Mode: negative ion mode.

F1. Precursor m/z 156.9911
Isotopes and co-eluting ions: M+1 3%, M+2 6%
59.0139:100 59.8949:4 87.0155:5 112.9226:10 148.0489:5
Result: Neutral losses: H3PO4 to 59.0139. Retention time: 9.3 min. CE 77.

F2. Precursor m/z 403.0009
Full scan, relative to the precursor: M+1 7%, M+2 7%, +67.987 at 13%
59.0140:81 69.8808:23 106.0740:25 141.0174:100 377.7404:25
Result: Likely salt cluster ion: C10H15O10Na3K-. This scan alone may not settle the call. (p = 0.94). Retention time: 9.4 min. CE 77.

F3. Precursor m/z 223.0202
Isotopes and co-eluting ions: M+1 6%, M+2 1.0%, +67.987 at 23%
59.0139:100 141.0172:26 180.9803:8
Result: Likely salt cluster ion: C6H9O6Na2-. (p = 0.97). Retention time: 9.4 min. CE 77.

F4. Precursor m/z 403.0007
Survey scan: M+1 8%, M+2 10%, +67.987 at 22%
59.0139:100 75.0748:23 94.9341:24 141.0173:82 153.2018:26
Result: Likely salt cluster ion: C10H15O10Na3K-. This scan alone may not settle the call. (p = 0.94). Retention time: 9.3 min. CE 77.

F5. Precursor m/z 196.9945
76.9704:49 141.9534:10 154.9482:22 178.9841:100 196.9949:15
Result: Likely inorganic or metal-containing ion. This scan alone may not settle the call. (p = 0.78). Retention time: 9.4 min. CE 77.

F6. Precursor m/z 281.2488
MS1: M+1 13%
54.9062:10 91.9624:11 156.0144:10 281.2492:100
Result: Ion formula C18H33O2-; adduct and structure open. Retention time: 9.4 min. CE 77.

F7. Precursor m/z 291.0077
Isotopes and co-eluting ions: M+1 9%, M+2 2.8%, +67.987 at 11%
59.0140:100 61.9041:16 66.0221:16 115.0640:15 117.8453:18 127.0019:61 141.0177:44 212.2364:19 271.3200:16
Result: Ion formula probably C7H14Cl2N2O4P-. This scan alone may not settle the call. Much of the strong signal is not assigned to this ion. Retention time: 9.4 min. CE 77.

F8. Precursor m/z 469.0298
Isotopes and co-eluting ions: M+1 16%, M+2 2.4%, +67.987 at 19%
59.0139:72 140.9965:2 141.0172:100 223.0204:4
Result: Likely salt cluster ion: C12H18O12Na5-. (p = 0.92). Retention time: 9.4 min. CE 77.

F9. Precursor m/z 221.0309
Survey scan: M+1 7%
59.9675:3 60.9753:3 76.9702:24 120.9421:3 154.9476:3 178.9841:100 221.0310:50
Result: Likely inorganic or metal-containing ion. (p = 0.80). Retention time: 9.4 min. CE 77.

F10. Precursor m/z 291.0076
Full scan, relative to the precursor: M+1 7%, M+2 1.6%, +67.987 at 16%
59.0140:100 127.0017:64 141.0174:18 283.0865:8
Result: Ion formula C7H14Cl2N2O4P-; adduct and structure open. This scan alone may not settle the call. Retention time: 9.3 min. CE 77.

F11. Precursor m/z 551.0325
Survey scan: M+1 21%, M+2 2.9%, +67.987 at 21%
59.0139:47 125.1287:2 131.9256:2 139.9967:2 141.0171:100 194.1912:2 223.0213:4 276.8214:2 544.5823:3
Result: Likely salt cluster ion: C14H21O14Na6-. (p = 0.94). Retention time: 9.4 min. CE 77.

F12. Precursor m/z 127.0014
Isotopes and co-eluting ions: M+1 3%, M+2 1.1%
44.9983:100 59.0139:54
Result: Likely salt cluster ion: C3H4O4Na-. (p = 0.97). Retention time: 9.4 min. CE 77.

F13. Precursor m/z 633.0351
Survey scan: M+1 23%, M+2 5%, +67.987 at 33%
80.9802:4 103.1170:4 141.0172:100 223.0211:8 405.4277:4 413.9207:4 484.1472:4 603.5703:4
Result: Likely salt cluster ion: C16H24O16Na7-. This scan alone may not settle the call. (p = 0.71). Retention time: 9.4 min. CE 77.

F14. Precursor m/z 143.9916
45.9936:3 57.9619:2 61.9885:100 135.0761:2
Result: Likely salt cluster ion: C2H3NO5Na-. This scan alone may not settle the call. (p = 0.95). Retention time: 9.4 min. CE 77.

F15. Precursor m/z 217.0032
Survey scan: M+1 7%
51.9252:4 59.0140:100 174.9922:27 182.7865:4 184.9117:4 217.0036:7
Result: Neutral losses: C2H2O to 174.9922. Retention time: 9.3 min. CE 77.

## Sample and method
Source: Escherichia coli
MS platform: Thermo Orbitrap Exploris 240
Run details: material: bacterial cell pellet; dose: 4x MIC; strain: clinical isolate; time: 4 h
Study: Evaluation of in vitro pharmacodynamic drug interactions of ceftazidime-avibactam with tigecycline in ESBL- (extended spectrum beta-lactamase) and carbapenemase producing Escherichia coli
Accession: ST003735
